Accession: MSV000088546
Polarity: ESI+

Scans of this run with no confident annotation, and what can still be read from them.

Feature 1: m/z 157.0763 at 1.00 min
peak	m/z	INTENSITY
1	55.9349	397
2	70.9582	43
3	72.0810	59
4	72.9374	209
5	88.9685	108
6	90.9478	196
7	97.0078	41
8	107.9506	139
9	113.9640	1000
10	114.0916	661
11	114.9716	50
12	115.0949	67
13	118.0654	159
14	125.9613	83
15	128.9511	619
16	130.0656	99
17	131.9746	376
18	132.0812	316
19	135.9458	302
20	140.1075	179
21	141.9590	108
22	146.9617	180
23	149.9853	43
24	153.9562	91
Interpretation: By mass alone: 130.0656 C9H8N+.

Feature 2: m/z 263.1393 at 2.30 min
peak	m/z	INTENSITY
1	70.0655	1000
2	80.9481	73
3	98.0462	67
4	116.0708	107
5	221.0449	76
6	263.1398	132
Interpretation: C14H19N2O3+; most likely C14H18N2O3 as [M+H]+. No structure assigned.
Fragment ions: 70.0655: C4H8N+ | 116.0708: C5H10NO2+ | 263.1398: C14H19N2O3+ precursor
Structure candidates for C14H18N2O3 [M+H]+, most likely first: Prolylyphenylalanine, O=C(O)C(Cc1ccccc1)NC(=O)C1CCCN1: 0.12 | not listed: 0.88

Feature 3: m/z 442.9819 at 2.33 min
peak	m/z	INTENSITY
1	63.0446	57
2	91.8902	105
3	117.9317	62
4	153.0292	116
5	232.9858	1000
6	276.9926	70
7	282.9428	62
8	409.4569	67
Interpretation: Likely inorganic or metal-containing ion.

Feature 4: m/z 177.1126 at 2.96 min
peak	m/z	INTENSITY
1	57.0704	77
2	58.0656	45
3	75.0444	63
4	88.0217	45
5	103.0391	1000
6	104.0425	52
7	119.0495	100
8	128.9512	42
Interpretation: C8H17O4+; most likely C8H16O4 as [M+H]+. No structure assigned.
Fragment ions: 57.0704: C4H9+ | 75.0444: C3H7O2+ | 103.0391: C4H7O3+
Structure candidates for C8H16O4 [M+H]+, most likely first: butyl 2-(2-hydroxyethoxy)acetate, CCCCOC(=O)COCCO: 0.16 | (2-butoxyethoxy)acetic acid, CCCCOCCOCC(=O)O: 0.13 | methyl 2,2-diethoxypropanoate, CCOC(C)(OCC)C(=O)OC: 0.05 | not listed: 0.66

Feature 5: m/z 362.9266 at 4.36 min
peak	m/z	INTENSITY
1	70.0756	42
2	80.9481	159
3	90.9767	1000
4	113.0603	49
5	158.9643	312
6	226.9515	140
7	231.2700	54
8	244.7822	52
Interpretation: Probably not a sample metabolite as such: salt cluster ion, C5H5O10Na6+.

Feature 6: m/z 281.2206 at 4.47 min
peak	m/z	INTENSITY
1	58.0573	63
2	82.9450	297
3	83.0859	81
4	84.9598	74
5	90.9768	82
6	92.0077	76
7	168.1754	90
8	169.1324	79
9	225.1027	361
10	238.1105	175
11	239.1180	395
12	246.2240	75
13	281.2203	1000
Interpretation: By mass alone: 168.1754 C11H22N+, 83.0859 C6H11+.
